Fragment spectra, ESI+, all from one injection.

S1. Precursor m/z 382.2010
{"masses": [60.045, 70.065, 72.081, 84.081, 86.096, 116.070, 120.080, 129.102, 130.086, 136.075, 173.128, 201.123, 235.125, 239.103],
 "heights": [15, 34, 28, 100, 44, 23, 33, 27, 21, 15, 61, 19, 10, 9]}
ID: Small ions: 120.080 C8H10N+, 116.070 C5H10NO2+, 86.096 C5H12N+, 84.081 C5H10N+, 72.081 C4H10N+, 70.065 C4H8N+, 60.045 C2H6NO+. Commonly read as 120.080 (phenylalanine immonium), 86.096 (leucine or isoleucine immonium), 84.081 (lysine or pipecolate immonium), though other structures fit. No formula scored well. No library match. Retention 69 s.

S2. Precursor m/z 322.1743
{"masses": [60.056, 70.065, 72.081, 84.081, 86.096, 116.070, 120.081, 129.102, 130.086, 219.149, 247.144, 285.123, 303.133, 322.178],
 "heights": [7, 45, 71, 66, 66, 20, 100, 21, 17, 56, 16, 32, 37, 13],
 "assignment": ["", "C4H8N+", "C4H10N+", "C5H10N+", "C5H12N+", "C5H10NO2+", "C8H10N+", "C6H13N2O+ (C10H11NO3 lost)", "", "C13H19N2O+ (C3H5NO3 lost)", "C14H19N2O2+ (C2H5NO2 lost)", "", "", "precursor"]}
ID: Best ion formula, uncertain: C16H24N3O4+. (p = 0.72). Retention 69 s.
Candidates for C16H23N3O4 [M+H]+, with the chance of each: Phe-Val-Gly, CC(C)C(NC(=O)C(N)Cc1ccccc1)C(=O)NCC(=O)O, p=0.15; not listed, p=0.85

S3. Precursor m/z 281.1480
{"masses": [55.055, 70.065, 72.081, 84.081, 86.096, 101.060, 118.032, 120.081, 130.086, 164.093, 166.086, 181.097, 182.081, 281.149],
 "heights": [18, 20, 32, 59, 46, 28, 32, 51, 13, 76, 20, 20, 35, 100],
 "assignment": ["C4H7+", "C4H8N+", "C4H10N+", "C5H10N+ (C9H11NO4 lost)", "C5H12N+ (C9H9NO4 lost)", "C5H9O2+ (C9H12N2O2 lost)", "", "C8H10N+ (C6H11NO4 lost)", "", "", "C9H12NO2+ (C5H9NO2 lost)", "C9H13N2O2+ (C5H8O2 lost)", "C9H12NO3+ (C5H9NO lost)", "precursor"]}
ID: Best ion formula, uncertain: C14H21N2O4+. This ion alone may not settle the call. (p = 0.68). Retention 70 s.

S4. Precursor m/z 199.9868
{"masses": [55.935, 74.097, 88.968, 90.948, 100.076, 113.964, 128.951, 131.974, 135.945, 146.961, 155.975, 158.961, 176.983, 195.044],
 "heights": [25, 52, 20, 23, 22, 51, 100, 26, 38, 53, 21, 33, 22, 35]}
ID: Probably not a sample metabolite as such: iron adduct ion, FeC5H8N2O3+. A better scan would help confirm this. (p = 0.94). Retention 72 s.

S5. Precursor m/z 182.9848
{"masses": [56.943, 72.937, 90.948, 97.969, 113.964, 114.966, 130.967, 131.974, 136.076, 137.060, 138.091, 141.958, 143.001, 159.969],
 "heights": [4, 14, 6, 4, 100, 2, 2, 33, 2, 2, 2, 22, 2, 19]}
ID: Reads as inorganic or metal-containing ion. (p = 0.80). Retention 73 s.

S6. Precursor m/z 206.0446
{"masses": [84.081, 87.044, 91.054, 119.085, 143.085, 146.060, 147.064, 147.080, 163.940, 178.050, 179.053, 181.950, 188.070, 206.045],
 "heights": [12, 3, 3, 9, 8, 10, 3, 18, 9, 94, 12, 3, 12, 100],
 "assignment": ["", "", "", "", "", "", "", "", "", "C9H8NO3+ (CO lost)", "", "", "", "precursor"]}
ID: Likely xanthurenic acid, O=C(O)c1cc(O)c2cccc(O)c2n1 (C10H7NO4, [M+H]+). (p = 0.88). Retention 74 s.
Candidates for C10H7NO4 [M+H]+, with the chance of each: xanthurenic acid, O=C(O)c1cc(O)c2cccc(O)c2n1, p=0.88; not listed, p=0.12

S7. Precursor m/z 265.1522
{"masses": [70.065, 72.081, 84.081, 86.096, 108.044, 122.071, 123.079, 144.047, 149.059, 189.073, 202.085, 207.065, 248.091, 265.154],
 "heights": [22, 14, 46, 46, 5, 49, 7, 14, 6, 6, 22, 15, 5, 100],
 "assignment": ["C4H8N+ (C10H13NO3 lost)", "C4H10N+ (C10H11NO3 lost)", "C5H10N+ (C9H11NO3 lost)", "C5H12N+ (C9H9NO3 lost)", "C6H6NO+ (C8H15NO2 lost)", "", "", "", "C9H9O2+ (C5H12N2O lost)", "", "C12H12NO2+ (C2H9NO lost)", "", "", "precursor"]}
ID: Composition C14H21N2O3+; not identified further. Class: Cinnamic acids and derivatives. A better scan would help confirm this. (p = 0.90). Retention 74 s.

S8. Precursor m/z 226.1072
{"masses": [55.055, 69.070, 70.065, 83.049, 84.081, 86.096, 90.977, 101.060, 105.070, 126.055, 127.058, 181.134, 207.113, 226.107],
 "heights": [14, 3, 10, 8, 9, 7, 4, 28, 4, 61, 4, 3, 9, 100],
 "assignment": ["C4H7+ (C7H9NO4 lost)", "C5H9+ (C6H7NO4 lost)", "C4H8N+ (C7H8O4 lost)", "C5H7O+ (C6H9NO3 lost)", "C5H10N+ (C6H6O4 lost)", "C5H12N+ (C6H4O4 lost)", "", "C5H9O2+ (C6H7NO2 lost)", "C8H9+ (C3H7NO4 lost)", "C6H8NO2+ (C5H8O2 lost)", "", "", "", "precursor"]}
ID: Likely formula C11H15NO4 ([M+H]+, ion C11H16NO4+). (p = 0.86). Retention 74 s.
Candidates for C11H15NO4 [M+H]+, with the chance of each: 5-(3-hydroxy-2-methyl-4-oxo-1-pyridinyl)pentanoic acid, Cc1c(O)c(=O)ccn1CCCCC(=O)O, p=0.09; Cc1cc(O)cc(=O)n1CCCCC(=O)O (in silico), p=0.05; not listed, p=0.86

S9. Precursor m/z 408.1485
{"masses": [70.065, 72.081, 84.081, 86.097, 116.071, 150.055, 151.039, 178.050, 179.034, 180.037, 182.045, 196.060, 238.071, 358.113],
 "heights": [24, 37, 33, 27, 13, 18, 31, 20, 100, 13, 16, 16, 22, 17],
 "assignment": ["C4H8N+", "C4H10N+", "C5H10N+", "C5H12N+", "C5H10NO2+", "C8H8NO2+", "C8H7O3+", "C9H8NO3+", "C9H7O4+", "", "C8H8NO4+", "C9H10NO4+", "", "C15H20NO9+ (CH6O2 lost)"]}
ID: Likely formula C16H25NO11 ([M+H]+, ion C16H26NO11+). Class: Organooxygen compounds. (p = 0.86). Retention 74 s.
Candidates for C16H25NO11 [M+H]+, with the chance of each: COC1(C(=O)O)CC(O)C(NC(C)=O)C(C(OC(C)=O)C(O)COC(C)=O)O1 (in silico), p=0.08; COC1(C(=O)O)CC(OC(C)=O)C(NC(C)=O)C(C(O)C(O)COC(C)=O)O1, p=0.04; not listed, p=0.88

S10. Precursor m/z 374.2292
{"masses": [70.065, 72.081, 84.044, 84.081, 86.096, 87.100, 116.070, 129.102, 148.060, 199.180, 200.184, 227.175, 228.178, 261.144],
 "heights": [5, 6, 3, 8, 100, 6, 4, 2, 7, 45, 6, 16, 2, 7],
 "assignment": ["C4H8N+", "C4H10N+", "", "C5H10N+", "C5H12N+", "", "", "", "C5H10NO4+", "C11H23N2O+ (C6H9NO5 lost)", "", "C12H23N2O2+ (C5H9NO4 lost)", "", "C11H21N2O5+ (C6H11NO lost)"]}
ID: [M+H]+ of C17H31N3O6; a weak lead is Ile-Ile-Glu, CCC(C)C(N)C(=O)NC(C(=O)NC(CCC(=O)O)C(=O)O)C(C)CC or something close to it. (p = 0.51). Retention 74 s.
Candidates for C17H31N3O6 [M+H]+, with the chance of each: Ile-Ile-Glu, CCC(C)C(N)C(=O)NC(C(=O)NC(CCC(=O)O)C(=O)O)C(C)CC, p=0.17; Leu-Leu-Glu, CC(C)CC(N)C(=O)NC(CC(C)C)C(=O)NC(CCC(=O)O)C(=O)O, p=0.10; Ile-Leu-Glu, CCC(C)C(N)C(=O)NC(CC(C)C)C(=O)NC(CCC(=O)O)C(=O)O, p=0.07; Leu-Ile-Glu, CCC(C)C(NC(=O)C(N)CC(C)C)C(=O)NC(CCC(=O)O)C(=O)O, p=0.05; not listed, p=0.61

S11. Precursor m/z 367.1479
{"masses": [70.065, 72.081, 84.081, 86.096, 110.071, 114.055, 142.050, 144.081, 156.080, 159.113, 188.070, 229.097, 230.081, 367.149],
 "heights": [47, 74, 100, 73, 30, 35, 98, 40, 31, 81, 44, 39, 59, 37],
 "assignment": ["C4H8N+", "C4H10N+", "C5H10N+", "C5H12N+", "", "C5H8NO2+", "C6H8NO3+", "C10H10N+", "C11H10N+", "C7H15N2O2+", "C11H10NO2+ (C6H13NO5 lost)", "C13H13N2O2+ (C4H10O5 lost)", "C13H12NO3+ (C4H11NO4 lost)", "precursor"]}
ID: Likely formula C17H22N2O7 ([M+H]+, ion C17H23N2O7+). (p = 0.71). Retention 75 s.

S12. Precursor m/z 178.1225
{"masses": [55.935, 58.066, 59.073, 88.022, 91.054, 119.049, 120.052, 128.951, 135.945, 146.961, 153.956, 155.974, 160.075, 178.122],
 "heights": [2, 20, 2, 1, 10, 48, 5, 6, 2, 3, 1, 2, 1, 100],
 "assignment": ["", "C3H8N+ (C8H8O lost)", "", "", "C7H7+ (C4H9NO lost)", "C8H7O+ (C3H9N lost)", "", "", "", "", "", "", "", "precursor"]}
ID: [M]+ of C11H16NO; a weak lead is trimethyl(phenacyl)azanium, C[N+](C)(C)CC(=O)c1ccccc1 or something close to it. (p = 0.51). Retention 75 s.
Candidates for C11H16NO [M]+, with the chance of each: trimethyl(phenacyl)azanium, C[N+](C)(C)CC(=O)c1ccccc1, p=0.44; not listed, p=0.56

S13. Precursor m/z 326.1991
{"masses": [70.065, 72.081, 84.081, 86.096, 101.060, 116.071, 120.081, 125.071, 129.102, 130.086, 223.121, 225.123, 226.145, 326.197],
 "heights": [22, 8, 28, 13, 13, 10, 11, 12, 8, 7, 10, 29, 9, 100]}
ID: Small ions: 120.081 C8H10N+, 116.071 C5H10NO2+, 86.096 C5H12N+, 84.081 C5H10N+, 72.081 C4H10N+, 70.065 C4H8N+. Commonly read as 120.081 (phenylalanine immonium), 86.096 (leucine or isoleucine immonium), 84.081 (lysine or pipecolate immonium), though other structures fit. No formula scored well. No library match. Retention 75 s.

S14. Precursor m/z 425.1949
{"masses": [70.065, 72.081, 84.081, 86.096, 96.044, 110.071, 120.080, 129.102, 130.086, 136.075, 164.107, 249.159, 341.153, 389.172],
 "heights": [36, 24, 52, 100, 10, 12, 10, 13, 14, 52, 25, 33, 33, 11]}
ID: Neutral losses: 2 H2O to 389.172. Small ions: 120.080 C8H10N+, 86.096 C5H12N+, 84.081 C5H10N+, 72.081 C4H10N+, 70.065 C4H8N+. Commonly read as 86.096 (leucine or isoleucine immonium), 84.081 (lysine or pipecolate immonium), 70.065 (proline immonium), though other structures fit. No formula scored well. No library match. Retention 75 s.

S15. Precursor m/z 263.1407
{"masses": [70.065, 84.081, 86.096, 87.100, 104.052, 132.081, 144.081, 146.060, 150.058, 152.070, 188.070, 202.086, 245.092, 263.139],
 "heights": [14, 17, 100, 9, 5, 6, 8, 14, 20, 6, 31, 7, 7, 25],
 "assignment": ["C4H8N+ (C7H15NO3S lost)", "C5H10N+ (C6H13NO3S lost)", "C5H12N+ (C6H11NO3S lost)", "", "C4H10NS+ (C7H13NO3 lost)", "C9H10N+ (C2H13NO3S lost)", "C10H10N+ (CH13NO3S lost)", "", "C5H12NO2S+ (C6H11NO lost)", "C8H10NO2+ (C3H13NOS lost)", "", "", "", ""]}
ID: [M+H]+ of C11H22N2O3S; probably Leu-met, CSCCC(NC(=O)C(N)CC(C)C)C(=O)O or a near isomer. Class: Carboxylic acids and derivatives. (p = 0.71). Retention 76 s.
Candidates for C11H22N2O3S [M+H]+, with the chance of each: Leu-met, CSCCC(NC(=O)C(N)CC(C)C)C(=O)O, p=0.18; H-Ile-Met-OH, CCC(C)C(N)C(=O)NC(CCSC)C(=O)O, p=0.10; not listed, p=0.72

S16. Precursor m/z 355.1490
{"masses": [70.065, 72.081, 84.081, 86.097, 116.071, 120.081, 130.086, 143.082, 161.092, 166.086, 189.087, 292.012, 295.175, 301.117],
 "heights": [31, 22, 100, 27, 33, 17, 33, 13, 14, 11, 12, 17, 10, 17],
 "assignment": ["C4H8N+", "C4H10N+", "C5H10N+", "C5H12N+", "C5H10NO2+", "C8H10N+", "", "C6H11N2O2+", "C6H13N2O3+ (C10H10O4 lost)", "C9H12NO2+ (C7H11NO5 lost)", "C7H13N2O4+ (C9H10O3 lost)", "", "", "C16H17N2O4+ (3 H2O lost)"]}
ID: Best ion formula, uncertain: C16H23N2O7+. A better scan would help confirm this. (p = 0.84). Retention 76 s.

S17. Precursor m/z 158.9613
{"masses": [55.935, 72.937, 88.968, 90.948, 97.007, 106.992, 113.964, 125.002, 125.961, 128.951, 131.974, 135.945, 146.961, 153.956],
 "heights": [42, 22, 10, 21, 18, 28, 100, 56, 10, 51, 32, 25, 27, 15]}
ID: Reads as inorganic or metal-containing ion. (p = 0.80). Retention 76 s.

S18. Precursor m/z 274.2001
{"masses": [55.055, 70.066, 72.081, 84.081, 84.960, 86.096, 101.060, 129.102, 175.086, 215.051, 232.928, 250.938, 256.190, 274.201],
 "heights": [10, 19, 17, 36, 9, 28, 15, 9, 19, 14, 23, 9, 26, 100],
 "assignment": ["C4H7+", "C4H8N+", "C4H10N+", "C5H10N+ (C9H18O4 lost)", "", "C5H12N+ (C9H16O4 lost)", "C5H9O2+ (C9H19NO2 lost)", "", "", "", "", "", "C14H26NO3+ (H2O lost)", "precursor"]}
ID: Likely formula C14H27NO4 ([M+H]+, ion C14H28NO4+). (p = 0.83). Retention 77 s.

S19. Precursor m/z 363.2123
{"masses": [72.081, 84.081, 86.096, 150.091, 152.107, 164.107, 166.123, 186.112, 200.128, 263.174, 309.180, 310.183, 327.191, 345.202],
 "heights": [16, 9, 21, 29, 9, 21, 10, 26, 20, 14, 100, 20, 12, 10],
 "assignment": ["C4H10N+", "C5H10N+", "C5H12N+", "C9H12NO+", "C9H14NO+", "C10H14NO+ (C6H17NO6 lost)", "C10H16NO+ (C6H15NO6 lost)", "C9H16NO3+ (C7H15NO4 lost)", "C10H18NO3+ (C6H13NO4 lost)", "C15H23N2O2+ (CH8O5 lost)", "C16H25N2O4+ (3 H2O lost)", "", "C16H27N2O5+ (2 H2O lost)", "C16H29N2O6+ (H2O lost)"]}
ID: Likely formula C16H30N2O7 ([M+H]+, ion C16H31N2O7+). (p = 0.74). Retention 77 s.

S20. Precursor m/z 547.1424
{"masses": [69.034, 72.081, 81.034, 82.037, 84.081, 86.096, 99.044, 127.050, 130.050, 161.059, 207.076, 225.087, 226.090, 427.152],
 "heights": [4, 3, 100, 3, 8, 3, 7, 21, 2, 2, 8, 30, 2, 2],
 "assignment": ["", "", "C5H5O+", "", "C5H10N+", "", "C5H7O2+", "C5H7N2O2+", "", "", "C10H11N2O3+", "", "", ""]}
ID: [M+H]+ of C20H27N4O12P; best candidate, uncertain: Cc1cn(C2CC(O)C(COP(=O)(O)OC3CC(n4cc(C)c(=O)[nH]c4=O)OC3CO)O2)c(=O)[nH]c1=O. (p = 0.54). Retention 78 s.

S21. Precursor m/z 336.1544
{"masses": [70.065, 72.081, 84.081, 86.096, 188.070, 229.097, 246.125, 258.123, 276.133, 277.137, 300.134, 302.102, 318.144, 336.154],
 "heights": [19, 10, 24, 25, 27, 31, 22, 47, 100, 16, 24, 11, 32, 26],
 "assignment": ["C4H8N+", "C4H10N+", "C5H10N+", "C5H12N+", "C11H10NO2+ (C5H12N2O3 lost)", "C13H13N2O2+ (C3H9NO3 lost)", "", "C14H16N3O2+ (C2H6O3 lost)", "C14H18N3O3+ (C2H4O2 lost)", "", "C16H18N3O3+ (2 H2O lost)", "", "C16H20N3O4+ (H2O lost)", "precursor"]}
ID: Best ion formula, uncertain: C16H22N3O5+. A better scan would help confirm this. (p = 0.90). Retention 78 s.

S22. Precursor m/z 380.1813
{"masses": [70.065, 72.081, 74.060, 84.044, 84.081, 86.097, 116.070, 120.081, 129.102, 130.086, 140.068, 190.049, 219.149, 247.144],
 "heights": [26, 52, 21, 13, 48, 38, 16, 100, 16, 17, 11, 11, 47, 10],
 "assignment": ["C4H8N+", "C4H10N+", "C3H8NO+", "C4H6NO+", "C5H10N+", "C5H12N+", "C5H10NO2+", "C8H10N+", "C6H13N2O+", "", "", "C10H8NO3+ (C8H18N2O3 lost)", "C13H19N2O+ (C5H7NO5 lost)", "C14H19N2O2+ (C4H7NO4 lost)"]}
ID: Likely formula C18H25N3O6 ([M+H]+, ion C18H26N3O6+). (p = 0.85). Retention 78 s.
Candidates for C18H25N3O6 [M+H]+, with the chance of each: Val-Phe-Asp, CC(C)C(N)C(=O)NC(Cc1ccccc1)C(=O)NC(CC(=O)O)C(=O)O, p=0.10; not listed, p=0.90

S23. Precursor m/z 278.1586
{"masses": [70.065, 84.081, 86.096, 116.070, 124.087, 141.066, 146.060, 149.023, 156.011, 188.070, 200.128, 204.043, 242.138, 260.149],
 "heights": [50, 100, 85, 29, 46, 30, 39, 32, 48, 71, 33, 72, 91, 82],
 "assignment": ["C4H8N+", "C5H10N+ (C7H14O6 lost)", "C5H12N+ (C7H12O6 lost)", "C5H10NO2+ (C7H14O4 lost)", "", "", "C9H8NO+ (C3H16O5 lost)", "C8H5O3+ (C4H19NO3 lost)", "", "", "C10H18NO3+ (C2H6O3 lost)", "", "C12H20NO4+ (2 H2O lost)", "C12H22NO5+ (H2O lost)"]}
ID: Best ion formula, uncertain: C12H24NO6+. (p = 0.70). Retention 79 s.

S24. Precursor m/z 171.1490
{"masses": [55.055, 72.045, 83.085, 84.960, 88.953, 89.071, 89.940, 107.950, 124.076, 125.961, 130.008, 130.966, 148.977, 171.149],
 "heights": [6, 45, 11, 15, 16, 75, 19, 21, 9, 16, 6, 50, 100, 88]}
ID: Best ion formula, uncertain: C9H19N2O+. Some main peaks are unassigned, so the spectrum may be mixed. Retention 79 s.

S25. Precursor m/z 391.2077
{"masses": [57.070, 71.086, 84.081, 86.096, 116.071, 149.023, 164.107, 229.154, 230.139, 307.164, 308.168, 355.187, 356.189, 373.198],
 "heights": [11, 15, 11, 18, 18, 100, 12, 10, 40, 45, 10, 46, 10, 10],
 "assignment": ["C4H9+", "C5H11+", "C5H10N+", "C5H12N+", "C5H10NO2+", "C8H5O3+", "C10H14NO+", "C11H21N2O3+ (C6H10O5 lost)", "C11H20NO4+ (C6H11NO4 lost)", "C16H23N2O4+ (CH8O4 lost)", "", "C17H27N2O6+ (2 H2O lost)", "", "C17H29N2O7+ (H2O lost)"]}
ID: Likely formula C17H30N2O8 ([M+H]+, ion C17H31N2O8+). Class: Carboxylic acids and derivatives. A better scan would help confirm this. (p = 0.86). Retention 80 s.
Candidates for C17H30N2O8 [M+H]+, with the chance of each: CC(C)CC(NCC(=O)C(O)C(O)C(O)CO)C(=O)N1CCCC1C(=O)O (in silico), p=0.12; not listed, p=0.88

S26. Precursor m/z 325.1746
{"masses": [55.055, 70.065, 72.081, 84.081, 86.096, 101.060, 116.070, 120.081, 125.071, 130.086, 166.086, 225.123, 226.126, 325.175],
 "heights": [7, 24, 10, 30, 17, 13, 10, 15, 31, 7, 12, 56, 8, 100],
 "assignment": ["C4H7+", "C4H8N+", "C4H10N+", "C5H10N+", "C5H12N+", "C5H9O2+", "C5H10NO2+", "C8H10N+", "C6H9N2O+", "", "C9H12NO2+ (C7H13NO3 lost)", "C11H17N2O3+ (C5H8O2 lost)", "", "precursor"]}
ID: Best ion formula, uncertain: C16H25N2O5+. This spectrum alone may not be enough to confirm it. (p = 0.62). Retention 80 s.

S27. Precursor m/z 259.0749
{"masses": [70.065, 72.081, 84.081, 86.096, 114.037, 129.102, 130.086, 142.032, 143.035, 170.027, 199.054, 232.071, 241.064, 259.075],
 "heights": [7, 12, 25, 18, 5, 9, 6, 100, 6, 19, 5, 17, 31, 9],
 "assignment": ["C4H8N+ (C6H7NO4S lost)", "C4H10N+ (C6H5NO4S lost)", "C5H10N+ (C5H5NO4S lost)", "C5H12N+ (C5H3NO4S lost)", "C5H8NS+ (C5H7NO4 lost)", "C6H13N2O+ (C4H2O3S lost)", "", "C6H8NOS+ (C4H7NO3 lost)", "", "C7H8NO2S+ (C3H7NO2 lost)", "C8H11N2O2S+ (C2H4O2 lost)", "", "C10H13N2O3S+ (H2O lost)", "precursor"]}
ID: Likely formula C10H14N2O4S ([M+H]+, ion C10H15N2O4S+). Class: Carboxylic acids and derivatives. (p = 0.70). Retention 81 s.

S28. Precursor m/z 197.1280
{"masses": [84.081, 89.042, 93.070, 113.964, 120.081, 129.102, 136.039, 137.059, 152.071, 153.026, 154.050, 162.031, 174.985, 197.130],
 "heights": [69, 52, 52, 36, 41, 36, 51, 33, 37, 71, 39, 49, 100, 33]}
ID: Best ion formula, uncertain: C10H17N2O2+. Retention 81 s.

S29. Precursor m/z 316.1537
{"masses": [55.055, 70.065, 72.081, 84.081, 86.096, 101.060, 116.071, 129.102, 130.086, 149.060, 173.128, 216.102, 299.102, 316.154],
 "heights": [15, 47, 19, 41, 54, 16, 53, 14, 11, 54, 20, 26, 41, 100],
 "assignment": ["C4H7+", "C4H8N+", "C4H10N+", "C5H10N+", "C5H12N+", "C5H9O2+", "C5H10NO2+", "", "", "C9H9O2+ (C9H13NO2 lost)", "", "C13H14NO2+ (C5H8O2 lost)", "", "precursor"]}
ID: Best ion formula, uncertain: C18H22NO4+. This ion alone may not settle the call. (p = 0.64). Retention 81 s.

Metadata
Organism or sample type: Mus musculus
Acquired on: Q Exactive
Material: feces
Strain: C57BL/6N
Method: C18 UHPLC, Q Exactive, positive mode
Data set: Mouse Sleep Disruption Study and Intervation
